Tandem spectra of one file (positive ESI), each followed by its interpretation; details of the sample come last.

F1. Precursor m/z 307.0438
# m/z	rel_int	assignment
209.090	100
175.002	67	C5H4KN4O+
86.097	61
70.065	58	C4H8N+
84.081	48	C5H10N+
307.043	47	C10H12KN4O5+ precursor
138.053	43
110.072	38	C5H8N3+
116.071	37	C5H10NO2+
173.129	33
129.102	33
72.081	31	C4H10N+
84.045	30	C4H6NO+
174.039	30	C4H6N4O4+•
What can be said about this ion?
Best ion formula, uncertain: C10H12KN4O5+. Another ion of the same compound would help confirm this. RT 0.4 min.

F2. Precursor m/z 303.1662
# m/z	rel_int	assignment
110.071	100	C5H8N3+
72.081	39	C4H10N+
156.077	17	C6H10N3O2+
70.065	13	C4H8N+
175.119	13	C6H15N4O2+
84.081	10	C5H10N+
285.134	7
86.097	7	C5H12N+
129.102	7	C6H13N2O+
214.119	7	C9H16N3O3+ (C3H7NO2 lost)
257.140	7
187.072	6	C7H11N2O4+
204.098	5	C7H14N3O4+ (C5H9NO lost)
138.067	4	C6H8N3O+
Best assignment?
C12H23N4O5+; most likely C12H22N4O5 as [M+H]+. No structure assigned. RT 0.4 min.
Ranked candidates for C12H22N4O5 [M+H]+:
- Val-Ala-Asn, CC(NC(=O)C(N)C(C)C)C(=O)NC(CC(N)=O)C(=O)O, p=0.23
- none of these, p=0.77

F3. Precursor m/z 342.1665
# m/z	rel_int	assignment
70.066	100	C4H8N+
227.103	58	C10H15N2O4+
199.108	49	C9H15N2O3+
116.071	23	C5H10NO2+
342.166	5	C15H24N3O6+ precursor
110.071	5	C5H8N3+
156.077	4	C6H10N3O2+
84.045	3
129.102	3
228.107	2
102.055	2
What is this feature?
[M+H]+ of C15H23N3O6; probably Pro-Glu-Pro, O=C(O)CCC(NC(=O)C1CCCN1)C(=O)N1CCCC1C(=O)O or a near isomer. Class: Polypeptides. RT 0.4 min.
Ranked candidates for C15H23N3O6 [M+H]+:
- Pro-Glu-Pro, O=C(O)CCC(NC(=O)C1CCCN1)C(=O)N1CCCC1C(=O)O, p=0.73
- none of these, p=0.27

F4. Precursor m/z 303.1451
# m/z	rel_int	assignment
110.071	100	C5H8N3+
72.081	15	C4H10N+
156.077	11	C6H10N3O2+
303.145	10	C15H19N4O3+ precursor
285.134	8
70.066	7	C4H8N+
175.119	6
84.081	6	C5H10N+
129.102	5	C6H13N2O+
86.097	4	C5H12N+
257.139	4	C14H17N4O+ (CH2O2 lost)
138.066	4
84.045	3
120.081	3
Identity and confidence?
[M+H]+ of C15H18N4O3; a weak lead is Histidinyl-Phenylalanine, NC(Cc1cnc[nH]1)C(=O)NC(Cc1ccccc1)C(=O)O or something close to it. Class: Carboxylic acids and derivatives. RT 0.4 min.
Ranked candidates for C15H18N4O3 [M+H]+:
- Histidinyl-Phenylalanine, NC(Cc1cnc[nH]1)C(=O)NC(Cc1ccccc1)C(=O)O, p=0.34
- Phe-his, NC(Cc1ccccc1)C(=O)NC(Cc1cnc[nH]1)C(=O)O, p=0.05
- none of these, p=0.61

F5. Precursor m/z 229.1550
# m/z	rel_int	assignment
229.155	100	C11H21N2O3+ precursor
84.081	28	C5H10N+
172.953	23
72.081	22	C4H10N+
183.113	18	C9H15N2O2+ (C2H6O lost)
84.045	16	C4H6NO+
142.087	16	C7H12NO2+ (C4H9NO lost)
70.066	13	C4H8N+
127.033	9
112.112	9	C7H14N+
86.097	9	C5H12N+
118.087	9	C5H12NO2+
129.139	8	C7H17N2+
83.061	8	C4H7N2+
Annotation?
Best ion formula, uncertain: C11H21N2O3+. RT 0.3 min.

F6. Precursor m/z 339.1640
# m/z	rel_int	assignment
339.164	100	C13H24N4NaO5+ precursor
240.095	61	C8H15N3NaO4+ (C5H9NO lost)
110.071	44	C5H8N3+
136.076	35	C8H10NO+
86.096	25	C5H12N+
84.081	23	C5H10N+
72.081	18	C4H10N+
70.065	18	C4H8N+
129.102	16	C6H13N2O+
84.045	16	C4H6NO+
209.104	13	C9H13N4O2+
169.058	12	C5H10N2NaO3+
268.127	8	C10H19N3NaO4+ (C3H5NO lost)
235.145	7
What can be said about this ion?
C13H24N4NaO5+; most likely C13H24N4O5 as [M+Na]+. No structure assigned. This scan alone may not settle the call. RT 0.4 min.

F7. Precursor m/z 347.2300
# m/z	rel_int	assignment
173.129	100	C8H17N2O2+
147.113	96	C6H15N2O2+
129.102	76	C6H13N2O+
72.081	69	C4H10N+
130.086	68	C6H12NO2+
84.081	58	C5H10N+
347.231	52	C15H31N4O5+ precursor
86.097	48	C5H12N+
136.062	30
70.066	28	C4H8N+
84.045	22	C4H6NO+
102.055	19	C4H8NO2+
201.088	19	C8H13N2O4+
147.077	17	C5H11N2O3+
Which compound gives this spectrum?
[M+H]+ of C15H30N4O5; a weak lead is serylisoleucyllysine, CCC(C)C(NC(=O)C(N)CO)C(=O)NC(CCCCN)C(=O)O or something close to it. Class: Polypeptides. RT 0.3 min.
Ranked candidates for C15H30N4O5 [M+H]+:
- isoleucylseryllysine, CCC(C)C(N)C(=O)NC(CO)C(=O)NC(CCCCN)C(=O)O, p=0.13
- Leu-Ser-Lys, CC(C)CC(N)C(=O)NC(CO)C(=O)NC(CCCCN)C(=O)O, p=0.09
- serylisoleucyllysine, CCC(C)C(NC(=O)C(N)CO)C(=O)NC(CCCCN)C(=O)O, p=0.06
- serylleucyllysine, CC(C)CC(NC(=O)C(N)CO)C(=O)NC(CCCCN)C(=O)O, p=0.05
- none of these, p=0.67

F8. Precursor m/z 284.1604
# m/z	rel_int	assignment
70.066	100	C4H8N+
141.102	64	C7H13N2O+
169.097	57	C8H13N2O2+
116.071	56	C5H10NO2+
187.108	23	C8H15N2O3+ (C5H7NO lost)
110.071	19	C5H8N3+
284.161	8	C13H22N3O4+ precursor
152.057	7
86.097	5	C5H12N+
74.061	5	C3H8NO+
136.076	5	C8H10NO+
84.081	5	C5H10N+
156.077	4	C6H10N3O2+
Identity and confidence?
[M+H]+ of C13H21N3O4; a weak lead is Pro-Ala-Pro, CC(NC(=O)C1CCCN1)C(=O)N1CCCC1C(=O)O or something close to it. Class: Polypeptides. RT 0.4 min.
Ranked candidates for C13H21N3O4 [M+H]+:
- Pro-Ala-Pro, CC(NC(=O)C1CCCN1)C(=O)N1CCCC1C(=O)O, p=0.66
- none of these, p=0.34

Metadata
Organism or sample type: Mus musculus
Acquired on: Q Exactive
Study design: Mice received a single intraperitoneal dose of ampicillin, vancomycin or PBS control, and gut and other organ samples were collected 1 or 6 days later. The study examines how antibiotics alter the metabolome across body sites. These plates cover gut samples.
Extract: methanol-water (1:1)
Method: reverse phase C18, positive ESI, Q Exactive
Title: ABX 3D Mouse Plates 1-16
Tags: 3DMouse
